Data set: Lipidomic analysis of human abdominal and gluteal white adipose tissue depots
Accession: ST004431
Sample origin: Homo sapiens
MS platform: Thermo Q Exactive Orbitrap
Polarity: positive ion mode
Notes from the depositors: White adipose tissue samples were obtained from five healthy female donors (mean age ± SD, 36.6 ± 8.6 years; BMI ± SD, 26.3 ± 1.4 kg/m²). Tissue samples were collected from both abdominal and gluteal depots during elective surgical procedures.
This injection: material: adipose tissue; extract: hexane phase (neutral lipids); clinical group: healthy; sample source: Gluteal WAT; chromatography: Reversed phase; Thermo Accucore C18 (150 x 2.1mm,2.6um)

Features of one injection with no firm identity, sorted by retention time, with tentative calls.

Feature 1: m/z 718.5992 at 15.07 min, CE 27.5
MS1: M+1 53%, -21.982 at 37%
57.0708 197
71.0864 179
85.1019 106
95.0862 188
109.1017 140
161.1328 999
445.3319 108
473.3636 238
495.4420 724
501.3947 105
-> Tentative composition C44H80NO6+.
Annotated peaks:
  501.3947 C32H53O4+
  495.4420 C31H59O4+
  473.3636 C30H49O4+
  445.3319 C28H45O4+
  161.1328 C12H17+
  109.1017 C8H13+
  95.0862 C7H11+
  85.1019 C6H13+
  71.0864 C5H11+
  57.0708 C4H9+

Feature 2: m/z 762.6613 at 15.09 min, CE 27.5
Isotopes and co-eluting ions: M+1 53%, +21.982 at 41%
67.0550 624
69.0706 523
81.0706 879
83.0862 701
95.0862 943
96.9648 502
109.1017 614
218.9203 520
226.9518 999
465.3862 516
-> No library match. No formula scored well. Fragments with one fitting formula: 109.1017 C8H13+, 95.0862 C7H11+, 83.0862 C6H11+, 81.0706 C6H9+, 69.0706 C5H9+, 67.0550 C5H7+.

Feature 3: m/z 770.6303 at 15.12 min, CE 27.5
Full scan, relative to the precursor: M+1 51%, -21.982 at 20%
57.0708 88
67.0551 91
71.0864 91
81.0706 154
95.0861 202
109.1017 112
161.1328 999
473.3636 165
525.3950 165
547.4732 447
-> Tentative composition C48H84NO6+.
Annotated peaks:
  547.4732 C35H63O4+
  525.3950 C34H53O4+
  473.3636 C30H49O4+
  161.1328 C12H17+
  109.1017 C8H13+
  95.0861 C7H11+
  81.0706 C6H9+
  71.0864 C5H11+
  67.0551 C5H7+
  57.0708 C4H9+

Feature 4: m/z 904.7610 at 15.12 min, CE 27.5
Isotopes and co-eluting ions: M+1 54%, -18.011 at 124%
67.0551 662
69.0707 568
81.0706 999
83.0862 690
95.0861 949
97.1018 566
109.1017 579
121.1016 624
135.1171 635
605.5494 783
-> Tentative composition C55H102NO8+. This ion alone may not settle the call. Estimated probability 0.62.
Annotated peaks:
  109.1017 C8H13+
  97.1018 C7H13+
  95.0861 C7H11+
  83.0862 C6H11+
  81.0706 C6H9+
  69.0707 C5H9+
  67.0551 C5H7+

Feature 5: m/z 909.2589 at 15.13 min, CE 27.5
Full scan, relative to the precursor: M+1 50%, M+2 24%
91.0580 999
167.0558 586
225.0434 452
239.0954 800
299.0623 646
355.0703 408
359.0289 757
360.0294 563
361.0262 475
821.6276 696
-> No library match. No formula scored well.

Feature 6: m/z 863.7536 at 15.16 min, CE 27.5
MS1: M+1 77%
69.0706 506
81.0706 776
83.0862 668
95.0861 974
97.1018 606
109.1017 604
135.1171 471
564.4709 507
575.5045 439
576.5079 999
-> The ion is C53H100NO7+. Class: Glycerolipids. The selected precursor is its M+1 isotope peak. Estimated probability 0.93.

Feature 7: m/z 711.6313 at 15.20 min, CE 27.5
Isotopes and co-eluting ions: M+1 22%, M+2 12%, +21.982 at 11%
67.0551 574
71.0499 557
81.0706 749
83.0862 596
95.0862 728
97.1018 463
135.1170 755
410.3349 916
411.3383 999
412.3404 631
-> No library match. No formula scored well. Fragments with one fitting formula: 97.1018 C7H13+, 95.0862 C7H11+, 83.0862 C6H11+, 81.0706 C6H9+, 71.0499 C4H7O+, 67.0551 C5H7+.

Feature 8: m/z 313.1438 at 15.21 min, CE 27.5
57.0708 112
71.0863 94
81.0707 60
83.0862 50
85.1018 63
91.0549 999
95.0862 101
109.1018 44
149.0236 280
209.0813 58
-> Likely Benzyl butyl phthalate, CCCCOC(=O)c1ccccc1C(=O)OCc1ccccc1 or a close isomer (C19H20O4, [M+H]+). Class: Benzene and substituted derivatives. Estimated probability 0.89. The spectrum may be mixed.
Ranked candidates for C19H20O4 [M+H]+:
  Benzyl butyl phthalate, CCCCOC(=O)c1ccccc1C(=O)OCc1ccccc1: 0.89
  not listed: 0.11
Annotated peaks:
  209.0813 C11H13O4+ loss of C8H8
  149.0236 C8H5O3+ loss of C11H16O
  109.1018 C8H13+
  95.0862 C7H11+
  91.0549 C7H7+
  85.1018 C6H13+
  83.0862 C6H11+
  81.0707 C6H9+
  71.0863 C5H11+
  57.0708 C4H9+
